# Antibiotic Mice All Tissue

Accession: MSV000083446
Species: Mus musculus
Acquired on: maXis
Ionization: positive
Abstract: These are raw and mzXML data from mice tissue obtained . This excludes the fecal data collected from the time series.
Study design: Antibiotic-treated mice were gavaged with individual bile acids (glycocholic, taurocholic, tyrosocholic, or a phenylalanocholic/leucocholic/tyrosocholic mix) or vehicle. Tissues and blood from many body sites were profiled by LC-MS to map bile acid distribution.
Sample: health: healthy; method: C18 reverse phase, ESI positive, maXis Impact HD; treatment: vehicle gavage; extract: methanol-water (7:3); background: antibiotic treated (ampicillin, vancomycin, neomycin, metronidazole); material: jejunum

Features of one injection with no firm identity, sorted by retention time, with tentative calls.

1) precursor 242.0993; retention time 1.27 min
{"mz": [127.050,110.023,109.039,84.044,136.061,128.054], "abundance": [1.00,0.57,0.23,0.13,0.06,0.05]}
Fragments with one fitting formula: 109.039 C5H5N2O+, 84.044 C4H6NO+. No formula scored well. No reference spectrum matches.

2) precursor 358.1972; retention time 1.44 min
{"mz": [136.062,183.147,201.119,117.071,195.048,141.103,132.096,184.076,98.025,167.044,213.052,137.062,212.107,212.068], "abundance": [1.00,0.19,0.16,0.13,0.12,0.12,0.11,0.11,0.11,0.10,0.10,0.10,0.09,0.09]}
Fragments with one fitting formula: 141.103 C7H13N2O+. No formula scored well. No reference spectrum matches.

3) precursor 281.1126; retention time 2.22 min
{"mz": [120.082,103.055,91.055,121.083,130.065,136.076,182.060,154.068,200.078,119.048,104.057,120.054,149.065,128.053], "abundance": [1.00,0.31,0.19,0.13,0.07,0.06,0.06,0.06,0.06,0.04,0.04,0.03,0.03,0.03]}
The ion is C13H17N2O5+. A better scan would help confirm this.
